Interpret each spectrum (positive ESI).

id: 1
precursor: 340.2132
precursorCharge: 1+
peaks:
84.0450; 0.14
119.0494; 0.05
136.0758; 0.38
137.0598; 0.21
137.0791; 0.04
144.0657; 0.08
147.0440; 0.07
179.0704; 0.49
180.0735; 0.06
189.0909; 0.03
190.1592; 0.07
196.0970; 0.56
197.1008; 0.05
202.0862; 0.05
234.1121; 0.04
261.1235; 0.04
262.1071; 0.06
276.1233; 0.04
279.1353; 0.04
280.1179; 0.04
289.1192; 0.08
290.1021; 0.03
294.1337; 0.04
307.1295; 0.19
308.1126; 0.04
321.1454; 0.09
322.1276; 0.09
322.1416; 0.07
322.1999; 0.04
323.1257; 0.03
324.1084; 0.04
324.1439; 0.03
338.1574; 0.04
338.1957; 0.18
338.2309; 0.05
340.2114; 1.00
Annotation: Ion formula probably C18H30NO5+. Estimated probability 0.81. Retention time: 3.6 min.
Assigned peaks: 340.2114 precursor; 196.0970 C10H14NO3+ loss of C8H16O2; 190.1592 C13H20N+ loss of C5H10O5; 179.0704 C10H11O3+ loss of C8H19NO2; 147.0440 C9H7O2+ loss of C9H23NO3; 144.0657 C6H10NO3+ loss of C12H20O2; 137.0598 C8H9O2+; 136.0758 C8H10NO+; 119.0494 C8H7O+; 84.0450 C4H6NO+

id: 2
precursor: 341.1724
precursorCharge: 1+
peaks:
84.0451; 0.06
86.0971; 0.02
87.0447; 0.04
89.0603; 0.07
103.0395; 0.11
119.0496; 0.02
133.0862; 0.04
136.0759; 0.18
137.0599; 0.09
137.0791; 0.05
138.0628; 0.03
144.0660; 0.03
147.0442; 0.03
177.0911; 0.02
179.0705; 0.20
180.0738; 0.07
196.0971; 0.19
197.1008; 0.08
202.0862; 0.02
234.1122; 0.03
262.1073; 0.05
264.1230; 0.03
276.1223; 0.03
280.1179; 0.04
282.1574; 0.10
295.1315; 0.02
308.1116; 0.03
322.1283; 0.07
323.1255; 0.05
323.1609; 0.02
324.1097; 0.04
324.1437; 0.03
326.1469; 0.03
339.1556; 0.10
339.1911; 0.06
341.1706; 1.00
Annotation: Ion formula probably C16H25N2O6+. Estimated probability 0.82. Retention time: 3.6 min.
Assigned peaks: 341.1706 precursor; 326.1469 C15H22N2O6+•; 324.1437 C16H22NO6+ loss of NH3; 323.1609 C16H23N2O5+ loss of H2O; 282.1574 C14H22N2O4+•; 280.1179 C14H18NO5+ loss of C2H7NO; 276.1223 C15H18NO4+ loss of CH7NO2; 264.1230 C14H18NO4+ loss of C2H7NO2; 262.1073 C14H16NO4+ loss of C2H9NO2; 234.1122 C13H16NO3+ loss of C3H9NO3; 196.0971 C10H14NO3+ loss of C6H11NO3; 179.0705 C10H11O3+ loss of C6H14N2O3; 177.0911 C11H13O2+ loss of C5H12N2O4; 147.0442 C9H7O2+ loss of C7H18N2O4; 144.0660 C6H10NO3+ loss of C10H15NO3; 137.0599 C8H9O2+; 136.0759 C8H10NO+; 133.0862 C6H13O3+; 119.0496 C8H7O+; 103.0395 C4H7O3+; 89.0603 C4H9O2+; 87.0447 C4H7O2+; 86.0971 C5H12N+; 84.0451 C4H6NO+

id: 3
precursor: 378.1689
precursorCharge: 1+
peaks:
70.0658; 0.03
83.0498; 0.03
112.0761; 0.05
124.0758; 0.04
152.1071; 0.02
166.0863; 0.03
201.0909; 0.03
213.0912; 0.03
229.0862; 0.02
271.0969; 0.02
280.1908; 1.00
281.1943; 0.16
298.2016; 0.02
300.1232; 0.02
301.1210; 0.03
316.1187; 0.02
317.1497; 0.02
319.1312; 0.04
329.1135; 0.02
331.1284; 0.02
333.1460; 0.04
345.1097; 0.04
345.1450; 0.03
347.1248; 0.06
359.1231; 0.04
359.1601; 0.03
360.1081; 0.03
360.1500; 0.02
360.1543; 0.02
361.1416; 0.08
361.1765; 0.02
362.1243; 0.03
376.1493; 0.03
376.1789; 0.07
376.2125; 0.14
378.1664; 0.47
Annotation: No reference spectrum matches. Formula: undetermined. Precursor loses H3PO4 to 280.1908. Small ions: 112.0761 C6H10NO+. Retention time: 3.6 min.

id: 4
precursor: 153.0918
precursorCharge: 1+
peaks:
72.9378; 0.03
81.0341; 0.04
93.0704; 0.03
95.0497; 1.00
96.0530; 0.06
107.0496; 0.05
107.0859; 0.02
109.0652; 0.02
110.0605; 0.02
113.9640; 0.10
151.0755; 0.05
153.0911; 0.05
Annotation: Likely formula C9H12O2 ([M+H]+, ion C9H13O2+). Estimated probability 0.89. Retention time: 3.6 min.
Assigned peaks: 153.0911 precursor; 107.0496 C7H7O+ loss of C2H6O; 95.0497 C6H7O+ loss of C3H6O; 81.0341 C5H5O+ loss of C4H8O

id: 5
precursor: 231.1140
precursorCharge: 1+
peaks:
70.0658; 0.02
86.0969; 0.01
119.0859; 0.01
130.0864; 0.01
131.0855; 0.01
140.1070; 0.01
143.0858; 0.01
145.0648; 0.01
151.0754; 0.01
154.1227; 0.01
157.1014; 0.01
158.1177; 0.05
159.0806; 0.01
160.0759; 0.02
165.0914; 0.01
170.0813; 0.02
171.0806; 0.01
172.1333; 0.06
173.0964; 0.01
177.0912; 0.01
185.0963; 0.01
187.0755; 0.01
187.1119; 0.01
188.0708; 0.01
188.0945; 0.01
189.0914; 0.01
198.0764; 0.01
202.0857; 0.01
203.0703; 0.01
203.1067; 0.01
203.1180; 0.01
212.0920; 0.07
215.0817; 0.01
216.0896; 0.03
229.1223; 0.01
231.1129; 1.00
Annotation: Ion formula probably C13H15N2O2+. A better scan would help confirm this. Retention time: 3.6 min.

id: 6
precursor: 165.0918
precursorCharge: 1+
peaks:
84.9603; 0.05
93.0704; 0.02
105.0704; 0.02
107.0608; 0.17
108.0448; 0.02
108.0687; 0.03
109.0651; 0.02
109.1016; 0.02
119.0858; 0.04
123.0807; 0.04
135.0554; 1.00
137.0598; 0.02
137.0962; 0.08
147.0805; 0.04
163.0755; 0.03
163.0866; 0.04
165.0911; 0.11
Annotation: Likely formula C10H12O2 ([M+H]+, ion C10H13O2+). Much of the strong signal is not assigned to this ion. Retention time: 3.5 min.

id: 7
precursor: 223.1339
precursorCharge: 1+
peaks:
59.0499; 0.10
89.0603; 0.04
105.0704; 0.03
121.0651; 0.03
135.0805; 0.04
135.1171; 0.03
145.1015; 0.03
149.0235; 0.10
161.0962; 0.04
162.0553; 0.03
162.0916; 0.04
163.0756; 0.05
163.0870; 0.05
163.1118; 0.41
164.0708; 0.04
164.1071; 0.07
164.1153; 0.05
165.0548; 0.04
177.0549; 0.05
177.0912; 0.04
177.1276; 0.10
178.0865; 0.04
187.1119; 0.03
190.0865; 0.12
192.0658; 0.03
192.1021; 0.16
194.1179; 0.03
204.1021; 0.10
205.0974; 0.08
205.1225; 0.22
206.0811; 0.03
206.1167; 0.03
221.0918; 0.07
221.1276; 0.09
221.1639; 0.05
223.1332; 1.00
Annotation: Ion formula C13H19O3+; adduct and structure open. Retention time: 3.6 min.

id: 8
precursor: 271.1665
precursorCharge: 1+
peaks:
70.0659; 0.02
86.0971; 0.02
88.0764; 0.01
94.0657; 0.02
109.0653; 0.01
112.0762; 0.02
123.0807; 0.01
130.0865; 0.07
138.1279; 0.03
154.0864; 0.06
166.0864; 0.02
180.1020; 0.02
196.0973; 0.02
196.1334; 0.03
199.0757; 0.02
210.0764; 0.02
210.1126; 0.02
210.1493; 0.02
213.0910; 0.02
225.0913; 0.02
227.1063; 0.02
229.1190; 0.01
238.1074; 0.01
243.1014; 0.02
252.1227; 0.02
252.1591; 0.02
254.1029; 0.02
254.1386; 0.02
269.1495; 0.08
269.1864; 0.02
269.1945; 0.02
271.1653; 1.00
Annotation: Ion formula probably C13H23N2O4+. Estimated probability 0.57. Retention time: 3.6 min.
Assigned peaks: 271.1653 precursor; 254.1386 C13H20NO4+ loss of NH3; 229.1190 C10H17N2O4+ loss of C3H6; 210.1493 C12H20NO2+ loss of CH3NO2; 210.1126 C11H16NO3+ loss of C2H7NO; 196.1334 C11H18NO2+ loss of C2H5NO2; 196.0973 C10H14NO3+ loss of C3H9NO; 180.1020 C10H14NO2+ loss of C3H9NO2; 166.0864 C9H12NO2+ loss of C4H11NO2; 154.0864 C8H12NO2+ loss of C5H11NO2; 138.1279 C9H16N+ loss of C4H7NO4; 130.0865 C6H12NO2+ loss of C7H11NO2; 123.0807 C8H11O+ loss of C5H12N2O3; 112.0762 C6H10NO+ loss of C7H13NO3; 109.0653 C7H9O+ loss of C6H14N2O3; 94.0657 C6H8N+ loss of C7H15NO4; 88.0764 C4H10NO+ loss of C9H13NO3; 86.0971 C5H12N+ loss of C8H11NO4; 70.0659 C4H8N+

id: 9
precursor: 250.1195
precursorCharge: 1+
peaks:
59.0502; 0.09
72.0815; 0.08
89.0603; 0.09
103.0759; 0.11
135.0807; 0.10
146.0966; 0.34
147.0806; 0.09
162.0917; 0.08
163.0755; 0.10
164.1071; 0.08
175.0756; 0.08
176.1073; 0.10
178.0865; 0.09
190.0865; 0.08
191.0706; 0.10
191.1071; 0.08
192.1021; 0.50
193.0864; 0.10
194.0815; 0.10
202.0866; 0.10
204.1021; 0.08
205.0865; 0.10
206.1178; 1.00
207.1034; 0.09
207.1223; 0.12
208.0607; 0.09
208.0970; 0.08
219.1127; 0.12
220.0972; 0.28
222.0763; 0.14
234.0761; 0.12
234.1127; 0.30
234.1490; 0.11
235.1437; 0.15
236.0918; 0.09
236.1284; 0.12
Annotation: Ion formula probably C12H16N3O3+. Retention time: 3.6 min.

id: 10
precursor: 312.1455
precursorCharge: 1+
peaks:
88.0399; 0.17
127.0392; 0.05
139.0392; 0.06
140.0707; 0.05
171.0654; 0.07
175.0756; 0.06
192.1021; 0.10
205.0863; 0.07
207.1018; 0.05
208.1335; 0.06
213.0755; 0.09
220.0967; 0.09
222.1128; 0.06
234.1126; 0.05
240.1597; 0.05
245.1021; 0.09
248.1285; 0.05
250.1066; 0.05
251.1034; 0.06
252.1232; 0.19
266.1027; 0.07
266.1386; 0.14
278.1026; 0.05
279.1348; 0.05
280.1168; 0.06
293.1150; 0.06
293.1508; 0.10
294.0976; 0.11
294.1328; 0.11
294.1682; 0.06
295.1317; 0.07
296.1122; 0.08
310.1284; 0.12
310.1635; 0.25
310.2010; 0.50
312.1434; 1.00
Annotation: Ion formula probably C15H22NO6+. Estimated probability 0.85. Retention time: 3.5 min.
Assigned peaks: 312.1434 precursor; 296.1122 C14H18NO6+ loss of CH4; 294.1328 C15H20NO5+ loss of H2O; 278.1026 C14H16NO5+ loss of CH6O; 266.1386 C14H20NO4+ loss of CH2O2; 266.1027 C13H16NO5+ loss of C2H6O; 252.1232 C13H18NO4+ loss of C2H4O2; 250.1066 C13H16NO4+ loss of C2H6O2; 248.1285 C14H18NO3+ loss of CH2O2 + H2O; 245.1021 C11H17O6+ loss of C4H5N; 240.1597 C13H22NO3+ loss of C2O3; 234.1126 C13H16NO3+ loss of C2H6O3; 222.1128 C12H16NO3+ loss of C3H6O3; 220.0967 C12H14NO3+ loss of C3H8O3; 213.0755 C10H13O5+ loss of C5H9NO; 208.1335 C12H18NO2+ loss of C3H4O4; 207.1018 C12H15O3+ loss of C3H7NO3; 205.0863 C12H13O3+ loss of C3H9NO3; 192.1021 C11H14NO2+ loss of C4H8O4; 175.0756 C11H11O2+ loss of C4H11NO4; 171.0654 C8H11O4+ loss of C7H11NO2; 140.0707 C7H10NO2+ loss of C8H12O4; 139.0392 C7H7O3+ loss of C8H15NO3; 127.0392 C6H7O3+ loss of C9H15NO3; 88.0399 C3H6NO2+

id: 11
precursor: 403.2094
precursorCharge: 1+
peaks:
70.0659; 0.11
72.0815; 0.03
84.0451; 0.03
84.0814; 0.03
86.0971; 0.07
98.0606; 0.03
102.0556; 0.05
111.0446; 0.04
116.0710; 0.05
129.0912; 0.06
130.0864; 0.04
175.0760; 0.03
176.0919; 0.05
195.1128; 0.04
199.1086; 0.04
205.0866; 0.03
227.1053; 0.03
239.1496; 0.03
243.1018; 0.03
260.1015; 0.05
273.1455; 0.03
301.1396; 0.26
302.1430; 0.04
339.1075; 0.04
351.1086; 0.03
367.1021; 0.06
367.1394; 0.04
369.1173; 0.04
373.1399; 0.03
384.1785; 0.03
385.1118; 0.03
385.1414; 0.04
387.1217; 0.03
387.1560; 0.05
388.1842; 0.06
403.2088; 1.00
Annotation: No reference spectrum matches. Formula: undetermined. Small ions: 116.0710 C5H10NO2+, 111.0446 C6H7O2+, 102.0556 C4H8NO2+, 98.0606 C5H8NO+, 86.0971 C5H12N+, 84.0814 C5H10N+, 84.0451 C4H6NO+, 72.0815 C4H10N+, 70.0659 C4H8N+. Retention time: 3.6 min.

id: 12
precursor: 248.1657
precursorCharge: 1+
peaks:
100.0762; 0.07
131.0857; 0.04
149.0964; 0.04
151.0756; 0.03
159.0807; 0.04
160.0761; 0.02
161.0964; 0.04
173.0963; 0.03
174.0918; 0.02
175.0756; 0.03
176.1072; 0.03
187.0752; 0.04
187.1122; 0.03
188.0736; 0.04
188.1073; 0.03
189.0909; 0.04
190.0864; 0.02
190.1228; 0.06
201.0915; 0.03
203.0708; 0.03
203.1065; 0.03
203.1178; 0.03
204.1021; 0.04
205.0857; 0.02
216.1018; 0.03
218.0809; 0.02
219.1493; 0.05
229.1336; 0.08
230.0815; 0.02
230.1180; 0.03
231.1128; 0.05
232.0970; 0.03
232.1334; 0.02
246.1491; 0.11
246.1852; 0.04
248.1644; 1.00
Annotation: Likely formula C15H21NO2 ([M+H]+, ion C15H22NO2+). Retention time: 3.6 min.

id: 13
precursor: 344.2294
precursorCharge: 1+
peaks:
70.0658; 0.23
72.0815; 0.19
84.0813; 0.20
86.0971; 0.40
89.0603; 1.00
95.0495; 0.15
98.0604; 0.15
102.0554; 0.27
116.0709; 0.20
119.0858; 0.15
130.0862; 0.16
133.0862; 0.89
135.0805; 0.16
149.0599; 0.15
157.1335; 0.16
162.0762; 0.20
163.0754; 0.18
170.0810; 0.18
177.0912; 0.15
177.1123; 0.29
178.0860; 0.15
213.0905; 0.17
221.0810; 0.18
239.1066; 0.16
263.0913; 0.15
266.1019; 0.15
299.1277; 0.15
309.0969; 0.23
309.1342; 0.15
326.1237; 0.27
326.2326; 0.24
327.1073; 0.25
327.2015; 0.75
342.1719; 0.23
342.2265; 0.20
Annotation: Ion formula probably C14H34NO8+. Estimated probability 0.90. Retention time: 3.6 min.
Assigned peaks: 327.2015 C14H31O8+ loss of NH3; 178.0860 C10H12NO2+ loss of C4H22O6; 177.1123 C8H17O4+ loss of C6H17NO4; 177.0912 C11H13O2+ loss of C3H21NO6; 170.0810 C8H12NO3+ loss of C6H22O5; 163.0754 C10H11O2+ loss of C4H23NO6; 162.0762 C6H12NO4+ loss of C8H22O4; 149.0599 C9H9O2+ loss of C5H25NO6; 135.0805 C9H11O+; 133.0862 C6H13O3+; 119.0858 C9H11+; 95.0495 C6H7O+; 89.0603 C4H9O2+

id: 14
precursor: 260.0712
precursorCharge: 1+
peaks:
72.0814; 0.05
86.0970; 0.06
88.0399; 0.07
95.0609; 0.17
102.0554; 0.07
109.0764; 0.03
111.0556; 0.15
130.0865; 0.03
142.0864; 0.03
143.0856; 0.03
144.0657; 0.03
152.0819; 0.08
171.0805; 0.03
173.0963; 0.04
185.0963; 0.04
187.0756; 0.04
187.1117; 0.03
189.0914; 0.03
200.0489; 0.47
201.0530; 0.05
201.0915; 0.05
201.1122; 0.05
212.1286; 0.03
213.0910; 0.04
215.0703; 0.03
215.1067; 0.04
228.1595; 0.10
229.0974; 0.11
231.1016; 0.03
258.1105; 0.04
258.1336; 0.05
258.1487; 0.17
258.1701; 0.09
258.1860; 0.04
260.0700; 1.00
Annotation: Likely formula C9H13N3O4S ([M+H]+, ion C9H14N3O4S+). Estimated probability 0.74. Retention time: 3.6 min.
Assigned peaks: 260.0700 precursor; 200.0489 C7H10N3O2S+ loss of C2H4O2; 152.0819 C7H10N3O+ loss of C2H4O3S; 144.0657 C6H10NO3+ loss of C3H4N2OS; 142.0864 C7H12NO2+ loss of C2H2N2O2S; 130.0865 C6H12NO2+ loss of C3H2N2O2S; 111.0556 C5H7N2O+ loss of C4H7NO3S; 109.0764 C6H9N2+ loss of C3H5NO4S; 102.0554 C4H8NO2+ loss of C5H6N2O2S; 95.0609 C5H7N2+ loss of C4H7NO4S; 88.0399 C3H6NO2+ loss of C6H8N2O2S; 86.0970 C5H12N+ loss of C4H2N2O4S; 72.0814 C4H10N+ loss of C5H4N2O4S

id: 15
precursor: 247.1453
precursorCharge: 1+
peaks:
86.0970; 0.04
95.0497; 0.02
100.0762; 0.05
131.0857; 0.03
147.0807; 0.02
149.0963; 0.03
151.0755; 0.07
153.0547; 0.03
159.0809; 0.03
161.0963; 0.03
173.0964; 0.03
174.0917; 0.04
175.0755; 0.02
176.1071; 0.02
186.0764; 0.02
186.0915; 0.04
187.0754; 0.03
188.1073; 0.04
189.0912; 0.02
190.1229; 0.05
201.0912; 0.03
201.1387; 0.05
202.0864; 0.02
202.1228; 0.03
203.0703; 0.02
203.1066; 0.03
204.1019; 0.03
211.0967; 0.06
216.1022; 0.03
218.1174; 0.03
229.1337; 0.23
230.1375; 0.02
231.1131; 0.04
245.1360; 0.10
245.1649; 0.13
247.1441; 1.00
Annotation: Ion formula probably C14H19N2O2+. Estimated probability 0.82. Retention time: 3.5 min.
Assigned peaks: 247.1441 precursor; 231.1131 C13H15N2O2+ loss of CH4; 229.1337 C14H17N2O+ loss of H2O; 218.1174 C13H16NO2+ loss of CH3N; 216.1022 C13H14NO2+ loss of CH5N; 204.1019 C12H14NO2+ loss of C2H5N; 203.1066 C13H15O2+ loss of CH4N2; 202.1228 C13H16NO+ loss of CH3NO; 202.0864 C12H12NO2+ loss of C2H7N; 201.1387 C13H17N2+ loss of CH2O2; 201.0912 C13H13O2+ loss of CH6N2; 190.1229 C12H16NO+ loss of C2H3NO; 189.0912 C12H13O2+ loss of C2H6N2; 188.1073 C12H14NO+ loss of C2H5NO; 187.0754 C12H11O2+ loss of C2H8N2; 186.0915 C12H12NO+ loss of C2H7NO; 176.1071 C11H14NO+ loss of C3H5NO; 175.0755 C11H11O2+ loss of C3H8N2; 174.0917 C11H12NO+ loss of C3H7NO; 173.0964 C12H13O+ loss of C2H6N2O; 161.0963 C11H13O+ loss of C3H6N2O; 159.0809 C11H11O+ loss of C3H8N2O; 151.0755 C9H11O2+ loss of C5H8N2; 149.0963 C10H13O+ loss of C4H6N2O; 147.0807 C10H11O+ loss of C4H8N2O; 131.0857 C10H11+ loss of C4H8N2O2; 100.0762 C5H10NO+ loss of C9H9NO; 95.0497 C6H7O+ loss of C8H12N2O; 86.0970 C5H12N+ loss of C9H7NO2

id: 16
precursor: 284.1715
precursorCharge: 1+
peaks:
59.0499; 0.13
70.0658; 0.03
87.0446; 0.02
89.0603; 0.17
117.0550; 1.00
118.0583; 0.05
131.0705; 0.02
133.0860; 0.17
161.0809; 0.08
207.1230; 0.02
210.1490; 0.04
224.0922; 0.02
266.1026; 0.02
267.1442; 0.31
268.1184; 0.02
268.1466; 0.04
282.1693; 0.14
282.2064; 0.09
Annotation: [M+NH4]+ of C11H22O7; best candidate, uncertain: COC(=O)COCCOCCOCCOCCO. Estimated probability 0.66. Retention time: 3.7 min.
Assigned peaks: 267.1442 C11H23O7+ loss of NH3; 133.0860 C6H13O3+ loss of C5H13NO4; 117.0550 C5H9O3+ loss of C6H17NO4; 89.0603 C4H9O2+ loss of C7H17NO5; 59.0499 C3H7O+
Candidates for C11H22O7 [M+NH4]+, with the chance of each: 0.66 COC(=O)COCCOCCOCCOCCO; 0.34 none of these

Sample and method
Listed for the study as a whole: Synechococcus, environmental samples
Instrument: Q Exactive HF-X
Preparation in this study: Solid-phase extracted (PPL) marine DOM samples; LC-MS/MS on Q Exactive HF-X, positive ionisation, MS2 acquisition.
Method: positive mode, MS2, Q Exactive HF-X
Study: DOM Interlab-LCMS 2021 - lab 18
Tags: DOM, Interlab LCMS
